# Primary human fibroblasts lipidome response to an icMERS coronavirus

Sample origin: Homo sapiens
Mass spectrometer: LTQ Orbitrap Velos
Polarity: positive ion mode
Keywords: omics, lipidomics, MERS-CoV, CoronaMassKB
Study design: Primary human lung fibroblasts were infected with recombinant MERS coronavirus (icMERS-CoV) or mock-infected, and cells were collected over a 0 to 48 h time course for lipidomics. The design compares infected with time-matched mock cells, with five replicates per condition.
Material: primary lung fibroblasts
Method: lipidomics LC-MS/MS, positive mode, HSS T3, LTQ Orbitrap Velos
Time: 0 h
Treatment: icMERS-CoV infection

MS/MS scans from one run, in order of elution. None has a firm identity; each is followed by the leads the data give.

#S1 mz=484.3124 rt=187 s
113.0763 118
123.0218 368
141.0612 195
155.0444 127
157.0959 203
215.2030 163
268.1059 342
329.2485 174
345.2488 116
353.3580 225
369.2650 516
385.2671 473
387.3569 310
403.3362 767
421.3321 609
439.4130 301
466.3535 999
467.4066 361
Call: Best ion formula, uncertain: C22H46NO10+. This scan alone may not settle the call. Much of the strong signal is not assigned to this ion.

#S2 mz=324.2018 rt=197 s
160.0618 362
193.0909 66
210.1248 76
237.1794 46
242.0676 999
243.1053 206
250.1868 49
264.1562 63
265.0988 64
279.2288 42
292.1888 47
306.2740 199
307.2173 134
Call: Best ion formula, uncertain: C14H30NO7+. Another ion of the same compound would help confirm this. Much of the strong signal is not assigned to this ion.

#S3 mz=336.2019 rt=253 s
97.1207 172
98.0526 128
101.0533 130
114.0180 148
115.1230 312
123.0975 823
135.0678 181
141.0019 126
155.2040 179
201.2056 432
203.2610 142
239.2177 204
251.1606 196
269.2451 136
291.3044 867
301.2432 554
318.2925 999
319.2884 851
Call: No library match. Formula: undetermined. Low-mass fragments fit 115.1230 C6H15N2+, 114.0180 C4H4NO3+.

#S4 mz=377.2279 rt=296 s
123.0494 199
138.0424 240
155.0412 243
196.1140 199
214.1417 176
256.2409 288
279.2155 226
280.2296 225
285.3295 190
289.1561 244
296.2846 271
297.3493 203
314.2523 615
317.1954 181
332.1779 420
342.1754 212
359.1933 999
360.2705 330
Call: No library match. Formula: undetermined.

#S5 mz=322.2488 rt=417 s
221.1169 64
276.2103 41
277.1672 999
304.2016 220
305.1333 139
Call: Best ion formula, uncertain: C18H32N3O2+. This scan alone may not settle the call. Much of the strong signal is not assigned to this ion.

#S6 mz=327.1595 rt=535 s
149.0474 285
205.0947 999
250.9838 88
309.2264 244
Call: The ion is C20H23O4+. This scan alone may not settle the call. Much of the strong signal is not assigned to this ion.

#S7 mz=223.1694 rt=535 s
105.0332 143 C7H5O+
107.0853 69 C8H11+
109.1007 46 C8H13+
121.1012 62 C9H13+
135.1171 46 C10H15+
139.0755 55 C8H11O2+
145.0648 120
153.0912 91 C9H13O2+
163.1478 50 C12H19+
164.9576 239
165.1275 76 C11H17O+
167.1068 61 C10H15O2+
177.1638 61 C13H21+
181.1011 144
205.1012 88
205.1589 137 C14H21O+
207.0325 88
223.1692 999 C14H23O2+ (precursor)
Call: C14H23O2+; most likely C14H22O2 as [M+H]+. No structure assigned.

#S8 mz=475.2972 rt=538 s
100.1119 197
251.0465 132 C12H12O4P+
307.1093 658 C16H20O4P+
363.1715 999 C20H28O4P+
376.2593 366
419.2357 70 C24H36O4P+
Call: [M+H]+ of C28H43O4P; best candidate, uncertain: bis(2,4-ditert-butylphenyl) hydrogen phosphate, CC(C)(C)c1ccc(OP(=O)(O)Oc2ccc(C(C)(C)C)cc2C(C)(C)C)c(C(C)(C)C)c1. Likely class: Organic phosphoric acids and derivatives. This scan alone may not settle the call.
Chance of each structure for C28H43O4P [M+H]+: bis(2,4-ditert-butylphenyl) hydrogen phosphate, CC(C)(C)c1ccc(OP(=O)(O)Oc2ccc(C(C)(C)C)cc2C(C)(C)C)c(C(C)(C)C)c1: 54%; not listed: 46%

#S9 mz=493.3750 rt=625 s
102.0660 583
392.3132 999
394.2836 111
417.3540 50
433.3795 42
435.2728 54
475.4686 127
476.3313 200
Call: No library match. Formula candidates: C27H49N4O4+ 0.10. Low-mass fragments fit 102.0660 C3H8N3O+.

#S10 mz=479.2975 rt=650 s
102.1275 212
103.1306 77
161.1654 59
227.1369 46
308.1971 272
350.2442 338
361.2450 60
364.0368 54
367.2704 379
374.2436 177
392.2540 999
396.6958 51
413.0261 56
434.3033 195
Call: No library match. Formula: undetermined. Low-mass fragments fit 161.1654 C8H21N2O+, 102.1275 C6H16N+.

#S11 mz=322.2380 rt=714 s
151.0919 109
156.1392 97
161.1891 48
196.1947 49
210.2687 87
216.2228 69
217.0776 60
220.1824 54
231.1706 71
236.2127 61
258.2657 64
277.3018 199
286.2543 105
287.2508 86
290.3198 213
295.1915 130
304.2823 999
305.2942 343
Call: Best ion formula, uncertain: C19H32NO3+. Much of the strong signal is not assigned to this ion.

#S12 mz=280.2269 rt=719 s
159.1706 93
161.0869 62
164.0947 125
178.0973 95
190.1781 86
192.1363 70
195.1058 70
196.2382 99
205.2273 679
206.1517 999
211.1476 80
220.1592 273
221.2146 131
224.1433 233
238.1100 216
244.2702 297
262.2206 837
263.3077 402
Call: C17H30NO2+; most likely C17H29NO2 as [M+H]+. No structure assigned. Much of the strong signal is not assigned to this ion.

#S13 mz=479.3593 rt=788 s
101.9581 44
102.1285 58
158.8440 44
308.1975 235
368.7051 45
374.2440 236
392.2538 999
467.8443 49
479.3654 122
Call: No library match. Formula candidates: C26H47N4O4+ 0.35. Low-mass fragments fit 102.1285 C6H16N+.

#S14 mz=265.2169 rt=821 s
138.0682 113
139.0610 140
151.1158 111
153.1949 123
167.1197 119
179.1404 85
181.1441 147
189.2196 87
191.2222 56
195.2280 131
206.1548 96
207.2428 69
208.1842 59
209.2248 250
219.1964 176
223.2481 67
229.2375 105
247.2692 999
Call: Best ion formula, uncertain: C17H29O2+. This scan alone may not settle the call. Much of the strong signal is not assigned to this ion.

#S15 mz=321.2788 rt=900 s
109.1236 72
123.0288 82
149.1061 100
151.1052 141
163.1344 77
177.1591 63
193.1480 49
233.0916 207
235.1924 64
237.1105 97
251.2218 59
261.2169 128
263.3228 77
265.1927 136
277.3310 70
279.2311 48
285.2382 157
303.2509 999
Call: Best ion formula, uncertain: C21H37O2+. Much of the strong signal is not assigned to this ion.

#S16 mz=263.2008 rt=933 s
95.0853 202 C7H11+
109.1012 247 C8H13+
121.1010 149 C9H13+
123.1168 323 C9H15+
132.1384 999
135.0804 441 C9H11O+
135.1168 165 C10H15+
147.0805 249 C10H11O+
149.0961 280 C10H13O+
151.0754 325 C9H11O2+
165.0908 129 C10H13O2+
175.1118 793 C12H15O+
179.1070 355 C11H15O2+
189.1274 145 C13H17O+
193.1237 112
245.1915 133
245.2265 388
263.2000 914 C17H27O2+ (precursor)
Call: C17H27O2+; most likely C17H26O2 as [M+H]+. No structure assigned.

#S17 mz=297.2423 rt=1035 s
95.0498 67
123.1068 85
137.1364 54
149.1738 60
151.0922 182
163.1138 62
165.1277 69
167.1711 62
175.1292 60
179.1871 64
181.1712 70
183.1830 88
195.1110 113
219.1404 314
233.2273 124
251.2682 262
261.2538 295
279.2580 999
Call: Best ion formula, uncertain: C18H33O3+. Much of the strong signal is not assigned to this ion.

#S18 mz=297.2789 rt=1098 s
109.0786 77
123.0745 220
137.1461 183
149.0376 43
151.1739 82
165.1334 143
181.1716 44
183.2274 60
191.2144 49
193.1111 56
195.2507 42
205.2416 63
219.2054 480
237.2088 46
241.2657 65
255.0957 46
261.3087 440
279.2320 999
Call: The ion is C19H37O2+. This scan alone may not settle the call. Much of the strong signal is not assigned to this ion.

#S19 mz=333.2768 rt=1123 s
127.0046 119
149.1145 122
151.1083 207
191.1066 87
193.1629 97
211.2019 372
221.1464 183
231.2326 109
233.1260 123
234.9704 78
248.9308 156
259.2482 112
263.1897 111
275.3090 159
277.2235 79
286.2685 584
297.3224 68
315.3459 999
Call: Best ion formula, uncertain: C20H38NaO2+. Another ion of the same compound would help confirm this. Much of the strong signal is not assigned to this ion.

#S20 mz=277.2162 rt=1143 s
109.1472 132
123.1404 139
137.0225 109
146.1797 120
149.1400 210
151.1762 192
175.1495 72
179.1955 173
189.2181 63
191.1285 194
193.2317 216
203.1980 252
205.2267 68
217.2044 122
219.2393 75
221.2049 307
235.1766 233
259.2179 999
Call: The ion is C18H29O2+. This scan alone may not settle the call. Much of the strong signal is not assigned to this ion.

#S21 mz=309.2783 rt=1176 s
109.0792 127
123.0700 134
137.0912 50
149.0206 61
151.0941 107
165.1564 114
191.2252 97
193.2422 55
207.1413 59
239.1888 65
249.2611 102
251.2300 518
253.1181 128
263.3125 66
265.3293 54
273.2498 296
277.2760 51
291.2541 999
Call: Best ion formula, uncertain: C20H37O2+. Much of the strong signal is not assigned to this ion.

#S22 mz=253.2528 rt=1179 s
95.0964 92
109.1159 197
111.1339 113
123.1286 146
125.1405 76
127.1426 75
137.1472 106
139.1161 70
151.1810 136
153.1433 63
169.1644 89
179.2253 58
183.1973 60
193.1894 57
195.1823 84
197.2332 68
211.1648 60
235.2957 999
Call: The ion is C17H33O+. This scan alone may not settle the call. Much of the strong signal is not assigned to this ion.

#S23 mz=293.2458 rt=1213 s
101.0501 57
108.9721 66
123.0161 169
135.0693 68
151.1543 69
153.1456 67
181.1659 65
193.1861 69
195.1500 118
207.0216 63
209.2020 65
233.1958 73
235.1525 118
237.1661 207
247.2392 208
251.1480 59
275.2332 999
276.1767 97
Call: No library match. Formula candidates: C17H34NaO2+ 0.08.

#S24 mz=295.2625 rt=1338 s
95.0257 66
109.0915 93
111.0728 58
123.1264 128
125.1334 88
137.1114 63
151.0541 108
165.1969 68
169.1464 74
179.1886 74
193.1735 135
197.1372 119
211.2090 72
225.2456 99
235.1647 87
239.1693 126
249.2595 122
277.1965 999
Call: Best ion formula, uncertain: C19H35O2+. Much of the strong signal is not assigned to this ion.

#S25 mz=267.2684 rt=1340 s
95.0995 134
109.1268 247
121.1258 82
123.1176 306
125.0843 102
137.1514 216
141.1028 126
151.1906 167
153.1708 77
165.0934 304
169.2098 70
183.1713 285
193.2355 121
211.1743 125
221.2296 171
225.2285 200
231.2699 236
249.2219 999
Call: Best ion formula, uncertain: C18H35O+. This scan alone may not settle the call. Much of the strong signal is not assigned to this ion.
